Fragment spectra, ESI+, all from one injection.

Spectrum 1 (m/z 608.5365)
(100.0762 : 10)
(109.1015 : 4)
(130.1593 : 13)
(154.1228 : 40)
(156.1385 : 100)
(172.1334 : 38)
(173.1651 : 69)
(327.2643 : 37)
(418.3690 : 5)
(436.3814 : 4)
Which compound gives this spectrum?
Small ions: 130.1593 C8H20N+, 100.0762 C5H10NO+. Tentative formulas, best first: C36H70N3O4+, score 0.25. tR 10.4 min.

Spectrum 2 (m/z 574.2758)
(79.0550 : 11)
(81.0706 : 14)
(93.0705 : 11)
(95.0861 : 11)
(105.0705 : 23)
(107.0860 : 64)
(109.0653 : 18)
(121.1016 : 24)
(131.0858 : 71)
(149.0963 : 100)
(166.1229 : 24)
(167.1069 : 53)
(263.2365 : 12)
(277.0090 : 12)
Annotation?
Small ions: 131.0858 C10H11+, 121.1016 C9H13+, 109.0653 C7H9O+, 107.0860 C8H11+, 105.0705 C8H9+, 95.0861 C7H11+, 93.0705 C7H9+, 81.0706 C6H9+, 79.0550 C6H7+. tR 9.8 min.

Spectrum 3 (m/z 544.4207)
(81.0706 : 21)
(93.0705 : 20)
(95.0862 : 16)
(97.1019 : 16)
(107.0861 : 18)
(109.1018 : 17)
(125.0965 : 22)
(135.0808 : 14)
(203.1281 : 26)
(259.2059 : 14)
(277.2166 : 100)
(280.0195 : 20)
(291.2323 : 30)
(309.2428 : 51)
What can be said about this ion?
Best ion formula, uncertain: C30H58NO7+. tR 9.9 min.
Peak formulas, by exact mass: 81.0706 = C6H9+; 93.0705 = C7H9+; 95.0862 = C7H11+; 97.1019 = C7H13+; 107.0861 = C8H11+; 109.1018 = C8H13+; 125.0965 = C8H13O+; 135.0808 = C9H11O+; 203.1281 = C10H19O4+; 259.2059 = C18H27O+; 277.2166 = C18H29O2+; 291.2323 = C19H31O2+; 309.2428 = C19H33O3+

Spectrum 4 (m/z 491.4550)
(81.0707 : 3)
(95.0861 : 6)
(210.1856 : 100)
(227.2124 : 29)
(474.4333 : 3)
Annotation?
Likely formula C31H58N2O2 ([M+H]+, ion C31H59N2O2+). tR 10.1 min.
Peak formulas, by exact mass: 95.0861 = C7H11+; 210.1856 = C13H24NO+; 227.2124 = C13H27N2O+

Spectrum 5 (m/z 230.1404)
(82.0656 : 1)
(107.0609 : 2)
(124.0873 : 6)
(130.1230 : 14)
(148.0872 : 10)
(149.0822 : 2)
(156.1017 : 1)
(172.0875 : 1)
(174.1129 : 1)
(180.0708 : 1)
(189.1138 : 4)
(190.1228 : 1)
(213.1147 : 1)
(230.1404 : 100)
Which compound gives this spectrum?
Ion formula C12H16N5+; adduct and structure open. Class: Diazines. This scan alone may not settle the call. tR 9.8 min.
Peak formulas, by exact mass: 82.0656 = C5H8N+; 107.0609 = C6H7N2+; 124.0873 = C6H10N3+; 148.0872 = C8H10N3+ loss of C4H6N2; 149.0822 = C7H9N4+ loss of C5H7N; 172.0875 = C10H10N3+ loss of C2H6N2; 189.1138 = C10H13N4+ loss of C2H3N; 230.1404 = C12H16N5+ precursor

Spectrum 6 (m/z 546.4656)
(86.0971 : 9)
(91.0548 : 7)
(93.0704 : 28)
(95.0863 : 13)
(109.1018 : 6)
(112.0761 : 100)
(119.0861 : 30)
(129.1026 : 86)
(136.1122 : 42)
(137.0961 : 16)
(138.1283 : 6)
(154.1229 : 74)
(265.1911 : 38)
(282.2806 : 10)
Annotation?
Small ions: 138.1283 C9H16N+, 136.1122 C9H14N+, 129.1026 C6H13N2O+, 119.0861 C9H11+, 112.0761 C6H10NO+, 109.1018 C8H13+, 95.0863 C7H11+, 93.0704 C7H9+, 91.0548 C7H7+, 86.0971 C5H12N+. tR 9.7 min.

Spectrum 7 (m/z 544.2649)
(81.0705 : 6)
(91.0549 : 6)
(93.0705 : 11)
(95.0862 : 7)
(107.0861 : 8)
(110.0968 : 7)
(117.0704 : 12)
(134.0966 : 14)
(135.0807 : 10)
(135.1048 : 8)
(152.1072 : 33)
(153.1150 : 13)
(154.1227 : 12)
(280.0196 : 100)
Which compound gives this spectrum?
Small ions: 134.0966 C9H12N+, 117.0704 C9H9+, 110.0968 C7H12N+, 107.0861 C8H11+, 95.0862 C7H11+, 93.0705 C7H9+, 91.0549 C7H7+, 81.0705 C6H9+. tR 10.2 min.

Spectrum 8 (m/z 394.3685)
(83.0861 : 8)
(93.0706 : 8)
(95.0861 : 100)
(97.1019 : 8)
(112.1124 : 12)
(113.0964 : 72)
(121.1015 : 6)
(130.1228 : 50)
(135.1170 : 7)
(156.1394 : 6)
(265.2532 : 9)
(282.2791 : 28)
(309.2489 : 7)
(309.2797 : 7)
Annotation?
Likely formula C25H47NO2 ([M+H]+, ion C25H48NO2+). tR 10.2 min.
Peak formulas, by exact mass: 83.0861 = C6H11+; 93.0706 = C7H9+; 95.0861 = C7H11+; 97.1019 = C7H13+; 112.1124 = C7H14N+; 113.0964 = C7H13O+; 121.1015 = C9H13+; 130.1228 = C7H16NO+; 135.1170 = C10H15+; 156.1394 = C9H18NO+; 265.2532 = C18H33O+; 309.2797 = C20H37O2+ loss of C5H11N

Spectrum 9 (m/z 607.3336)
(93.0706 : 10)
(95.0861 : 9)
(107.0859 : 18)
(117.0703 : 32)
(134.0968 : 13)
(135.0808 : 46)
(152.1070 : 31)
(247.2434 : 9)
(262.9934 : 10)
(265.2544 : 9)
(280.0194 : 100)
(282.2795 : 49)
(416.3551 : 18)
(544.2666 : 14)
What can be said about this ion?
Small ions: 135.0808 C9H11O+, 134.0968 C9H12N+, 117.0703 C9H9+, 107.0859 C8H11+, 95.0861 C7H11+, 93.0706 C7H9+. tR 10.2 min.

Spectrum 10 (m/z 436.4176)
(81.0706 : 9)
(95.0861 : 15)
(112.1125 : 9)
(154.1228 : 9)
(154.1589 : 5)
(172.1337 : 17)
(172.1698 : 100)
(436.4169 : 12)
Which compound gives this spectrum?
A weak lead: NAE 26:2, C28H53NO2, [M+H]+. tR 10.1 min.
Peak formulas, by exact mass: 81.0706 = C6H9+; 95.0861 = C7H11+; 112.1125 = C7H14N+; 154.1228 = C9H16NO+; 154.1589 = C10H20N+; 172.1337 = C9H18NO2+; 172.1698 = C10H22NO+; 436.4169 = C28H54NO2+ precursor

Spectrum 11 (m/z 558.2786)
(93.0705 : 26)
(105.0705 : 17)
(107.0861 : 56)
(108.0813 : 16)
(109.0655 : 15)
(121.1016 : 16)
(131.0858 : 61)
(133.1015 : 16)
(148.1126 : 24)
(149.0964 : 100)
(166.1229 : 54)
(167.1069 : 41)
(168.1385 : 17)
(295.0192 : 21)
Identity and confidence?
Small ions: 148.1126 C10H14N+, 133.1015 C10H13+, 131.0858 C10H11+, 121.1016 C9H13+, 109.0655 C7H9O+, 108.0813 C7H10N+, 107.0861 C8H11+, 105.0705 C8H9+, 93.0705 C7H9+. tR 9.9 min.

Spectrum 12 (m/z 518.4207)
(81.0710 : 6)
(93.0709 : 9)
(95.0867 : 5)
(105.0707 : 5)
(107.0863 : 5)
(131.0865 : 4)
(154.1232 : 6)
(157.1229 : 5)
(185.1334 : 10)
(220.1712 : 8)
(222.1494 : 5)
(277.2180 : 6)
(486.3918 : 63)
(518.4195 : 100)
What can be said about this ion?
Small ions: 157.1229 C9H17O2+, 154.1232 C9H16NO+, 131.0865 C10H11+, 107.0863 C8H11+, 105.0707 C8H9+, 93.0709 C7H9+. tR 9.9 min.

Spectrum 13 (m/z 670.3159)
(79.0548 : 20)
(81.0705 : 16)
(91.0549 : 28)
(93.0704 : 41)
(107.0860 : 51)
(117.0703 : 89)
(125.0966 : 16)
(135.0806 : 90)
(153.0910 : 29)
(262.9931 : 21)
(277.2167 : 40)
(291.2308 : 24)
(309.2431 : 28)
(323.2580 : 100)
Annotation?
Small ions: 125.0966 C8H13O+, 117.0703 C9H9+, 107.0860 C8H11+, 93.0704 C7H9+, 91.0549 C7H7+, 81.0705 C6H9+, 79.0548 C6H7+. Tentative formulas, best first: C35H48N3O8S+, score 0.08. tR 10.4 min.

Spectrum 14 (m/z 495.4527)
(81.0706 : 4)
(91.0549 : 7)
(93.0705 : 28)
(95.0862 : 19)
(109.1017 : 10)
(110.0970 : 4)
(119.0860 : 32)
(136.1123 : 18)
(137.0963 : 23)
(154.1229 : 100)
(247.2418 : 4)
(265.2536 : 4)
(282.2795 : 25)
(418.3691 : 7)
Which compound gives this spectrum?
Tentative formulas, best first: C30H59N2O3+, score 0.78. If right, neutral C30H58N2O3, [M+H]+. If C30H59N2O3+: main product ions: 418.3691 C27H48NO2+, 282.2795 C18H36NO+, 154.1229 C9H16NO+, 137.0963 C9H13O+, 136.1123 C9H14N+, 119.0860 C9H11+, 110.0970 C7H12N+, 109.1017 C8H13+, 95.0862 C7H11+, 93.0705 C7H9+, 91.0549 C7H7+, 81.0706 C6H9+. tR 9.9 min.

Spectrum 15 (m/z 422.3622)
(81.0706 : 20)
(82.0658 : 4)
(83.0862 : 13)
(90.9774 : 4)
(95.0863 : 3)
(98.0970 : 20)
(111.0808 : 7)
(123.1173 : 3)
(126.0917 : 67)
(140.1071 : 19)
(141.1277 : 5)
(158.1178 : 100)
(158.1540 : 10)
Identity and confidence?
Likely formula C26H47NO3 ([M+H]+, ion C26H48NO3+). tR 9.9 min.
Peak formulas, by exact mass: 81.0706 = C6H9+; 83.0862 = C6H11+; 98.0970 = C6H12N+; 111.0808 = C7H11O+; 126.0917 = C7H12NO+; 140.1071 = C8H14NO+; 141.1277 = C9H17O+; 158.1178 = C8H16NO2+; 158.1540 = C9H20NO+

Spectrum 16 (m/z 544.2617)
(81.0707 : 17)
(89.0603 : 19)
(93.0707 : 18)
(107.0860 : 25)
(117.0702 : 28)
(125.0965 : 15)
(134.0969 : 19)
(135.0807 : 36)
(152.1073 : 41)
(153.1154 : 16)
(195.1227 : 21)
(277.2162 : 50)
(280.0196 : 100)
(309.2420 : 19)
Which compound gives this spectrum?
Small ions: 152.1073 C9H14NO+, 134.0969 C9H12N+, 125.0965 C8H13O+, 117.0702 C9H9+, 107.0860 C8H11+, 93.0707 C7H9+, 89.0603 C4H9O2+, 81.0707 C6H9+. tR 9.8 min.

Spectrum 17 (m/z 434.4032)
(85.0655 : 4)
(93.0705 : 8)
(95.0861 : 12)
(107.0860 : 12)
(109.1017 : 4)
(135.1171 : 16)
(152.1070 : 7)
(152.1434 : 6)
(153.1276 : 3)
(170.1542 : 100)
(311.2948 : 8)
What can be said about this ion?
Small ions: 152.1434 C10H18N+, 135.1171 C10H15+, 107.0860 C8H11+, 95.0861 C7H11+, 93.0705 C7H9+. tR 10.2 min.

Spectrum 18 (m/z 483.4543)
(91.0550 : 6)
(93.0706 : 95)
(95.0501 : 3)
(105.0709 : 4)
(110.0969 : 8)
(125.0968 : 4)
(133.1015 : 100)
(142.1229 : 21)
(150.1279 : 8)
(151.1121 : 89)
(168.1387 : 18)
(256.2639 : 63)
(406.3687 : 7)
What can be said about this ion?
Small ions: 150.1279 C10H16N+, 133.1015 C10H13+, 110.0969 C7H12N+, 93.0706 C7H9+, 91.0550 C7H7+. Tentative formulas, best first: C29H59N2O3+, score 0.20. tR 9.9 min.

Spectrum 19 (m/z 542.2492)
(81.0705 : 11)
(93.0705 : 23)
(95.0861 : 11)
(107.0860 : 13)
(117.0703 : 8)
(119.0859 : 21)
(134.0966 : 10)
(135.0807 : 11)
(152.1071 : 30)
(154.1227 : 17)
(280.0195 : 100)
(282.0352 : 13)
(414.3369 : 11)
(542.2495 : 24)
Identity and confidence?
Small ions: 134.0966 C9H12N+, 119.0859 C9H11+, 117.0703 C9H9+, 107.0860 C8H11+, 95.0861 C7H11+, 93.0705 C7H9+, 81.0705 C6H9+. tR 10.4 min.

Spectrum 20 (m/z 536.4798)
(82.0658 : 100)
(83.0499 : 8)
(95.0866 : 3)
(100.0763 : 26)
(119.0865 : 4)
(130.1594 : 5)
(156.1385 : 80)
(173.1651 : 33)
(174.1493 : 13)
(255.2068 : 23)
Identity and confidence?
Small ions: 130.1594 C8H20N+, 100.0763 C5H10NO+, 83.0499 C5H7O+, 82.0658 C5H8N+. Tentative formulas, best first: C32H62N3O3+, score 0.32. tR 10.3 min.

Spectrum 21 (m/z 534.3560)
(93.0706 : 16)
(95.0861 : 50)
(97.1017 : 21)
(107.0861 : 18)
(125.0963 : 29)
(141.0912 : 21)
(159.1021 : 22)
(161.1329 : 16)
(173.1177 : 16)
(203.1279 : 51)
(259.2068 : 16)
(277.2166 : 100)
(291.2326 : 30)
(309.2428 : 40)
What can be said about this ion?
Tentative formulas, best first: C27H53NO7P+, score 0.68; C34H48NO4+, score 0.12. If right, neutral C27H52NO7P, [M+H]+. If C27H53NO7P+: main product ions: 309.2428 C19H33O3+, 291.2326 C19H31O2+, 277.2166 C18H29O2+, 259.2068 C18H27O+, 203.1279 C10H19O4+, 173.1177 C9H17O3+, 161.1329 C12H17+, 159.1021 C8H15O3+, 141.0912 C8H13O2+, 125.0963 C8H13O+, 107.0861 C8H11+, 97.1017 C7H13+, 95.0861 C7H11+, 93.0706 C7H9+. tR 9.8 min.

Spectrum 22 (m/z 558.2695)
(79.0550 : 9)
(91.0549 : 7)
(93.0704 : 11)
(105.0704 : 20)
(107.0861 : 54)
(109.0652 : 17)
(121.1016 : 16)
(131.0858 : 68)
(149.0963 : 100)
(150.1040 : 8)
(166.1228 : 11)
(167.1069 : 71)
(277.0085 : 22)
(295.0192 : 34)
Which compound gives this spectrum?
Small ions: 131.0858 C10H11+, 121.1016 C9H13+, 109.0652 C7H9O+, 107.0861 C8H11+, 105.0704 C8H9+, 93.0704 C7H9+, 91.0549 C7H7+, 79.0550 C6H7+. tR 9.9 min.

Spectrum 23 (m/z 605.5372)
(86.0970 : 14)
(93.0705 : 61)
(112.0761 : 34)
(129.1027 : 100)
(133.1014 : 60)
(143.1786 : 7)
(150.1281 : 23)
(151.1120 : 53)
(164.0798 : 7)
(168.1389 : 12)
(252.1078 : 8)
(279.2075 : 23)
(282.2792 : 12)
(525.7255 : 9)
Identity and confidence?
Small ions: 168.1389 C10H18NO+, 150.1281 C10H16N+, 133.1014 C10H13+, 129.1027 C6H13N2O+, 112.0761 C6H10NO+, 93.0705 C7H9+, 86.0970 C5H12N+. Tentative formulas, best first: C36H69N4O3+, score 0.24. tR 9.8 min.

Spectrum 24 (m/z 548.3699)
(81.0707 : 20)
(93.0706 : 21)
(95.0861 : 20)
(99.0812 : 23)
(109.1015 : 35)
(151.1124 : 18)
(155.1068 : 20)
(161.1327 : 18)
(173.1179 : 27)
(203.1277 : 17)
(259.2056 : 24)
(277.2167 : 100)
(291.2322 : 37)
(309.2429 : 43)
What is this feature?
Small ions: 173.1179 C9H17O3+, 161.1327 C12H17+, 151.1124 C10H15O+, 109.1015 C8H13+, 99.0812 C6H11O+, 95.0861 C7H11+, 93.0706 C7H9+, 81.0707 C6H9+. Tentative formulas, best first: C30H50N3O6+, score 0.43. tR 10.3 min.

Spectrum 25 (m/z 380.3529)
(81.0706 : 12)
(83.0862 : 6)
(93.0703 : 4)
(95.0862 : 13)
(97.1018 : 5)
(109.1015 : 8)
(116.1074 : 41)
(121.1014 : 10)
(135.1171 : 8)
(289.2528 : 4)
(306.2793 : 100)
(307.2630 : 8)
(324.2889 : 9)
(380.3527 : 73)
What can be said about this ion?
Best ion formula, uncertain: C24H46NO2+. tR 10.4 min.
Peak formulas, by exact mass: 81.0706 = C6H9+; 83.0862 = C6H11+; 93.0703 = C7H9+; 95.0862 = C7H11+; 97.1018 = C7H13+; 109.1015 = C8H13+; 116.1074 = C6H14NO+; 121.1014 = C9H13+; 135.1171 = C10H15+; 306.2793 = C20H36NO+ loss of C4H10O; 380.3527 = C24H46NO2+ precursor

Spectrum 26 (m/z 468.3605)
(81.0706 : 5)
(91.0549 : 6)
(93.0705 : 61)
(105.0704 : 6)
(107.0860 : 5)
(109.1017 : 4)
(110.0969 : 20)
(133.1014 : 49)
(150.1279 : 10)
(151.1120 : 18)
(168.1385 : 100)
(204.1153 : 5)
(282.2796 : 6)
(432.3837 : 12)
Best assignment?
Small ions: 150.1279 C10H16N+, 133.1014 C10H13+, 110.0969 C7H12N+, 105.0704 C8H9+, 93.0705 C7H9+, 91.0549 C7H7+. Tentative formulas, best first: C27H51NO3P+, score 0.15. tR 10.1 min.

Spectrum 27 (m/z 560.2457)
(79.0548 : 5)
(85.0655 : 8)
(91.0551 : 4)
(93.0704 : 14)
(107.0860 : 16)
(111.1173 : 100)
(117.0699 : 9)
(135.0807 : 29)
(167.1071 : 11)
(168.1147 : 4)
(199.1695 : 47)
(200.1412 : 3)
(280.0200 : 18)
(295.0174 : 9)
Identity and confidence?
Small ions: 117.0699 C9H9+, 111.1173 C8H15+, 107.0860 C8H11+, 93.0704 C7H9+, 85.0655 C5H9O+. Tentative formulas, best first: C24H38N3O12+, score 0.39. tR 9.7 min.

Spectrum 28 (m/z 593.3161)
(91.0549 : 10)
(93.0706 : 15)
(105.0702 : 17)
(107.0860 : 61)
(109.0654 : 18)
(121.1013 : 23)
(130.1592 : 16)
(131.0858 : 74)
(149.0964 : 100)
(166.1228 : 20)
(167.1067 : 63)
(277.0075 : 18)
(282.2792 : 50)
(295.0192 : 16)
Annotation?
Small ions: 131.0858 C10H11+, 130.1592 C8H20N+, 121.1013 C9H13+, 109.0654 C7H9O+, 107.0860 C8H11+, 105.0702 C8H9+, 93.0706 C7H9+, 91.0549 C7H7+. tR 10.0 min.

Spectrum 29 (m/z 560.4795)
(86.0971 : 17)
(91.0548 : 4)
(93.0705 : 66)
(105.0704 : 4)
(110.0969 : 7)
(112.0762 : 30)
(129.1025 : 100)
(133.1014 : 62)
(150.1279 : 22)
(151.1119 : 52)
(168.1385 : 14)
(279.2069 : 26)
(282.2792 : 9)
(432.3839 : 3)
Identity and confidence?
Small ions: 150.1279 C10H16N+, 133.1014 C10H13+, 129.1025 C6H13N2O+, 112.0762 C6H10NO+, 110.0969 C7H12N+, 93.0705 C7H9+, 86.0971 C5H12N+. Tentative formulas, best first: C34H62N3O3+, score 0.50. tR 9.8 min.

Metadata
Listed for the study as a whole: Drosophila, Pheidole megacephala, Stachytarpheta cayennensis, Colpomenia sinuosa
MS platform: Q Exactive
Sample: material: seawater dissolved organic matter; extract: methanol (100%); latitude and longitude as deposited: 21.64 N, 158.07 W; method: C18 reverse phase, positive mode, Q Exactive
Project: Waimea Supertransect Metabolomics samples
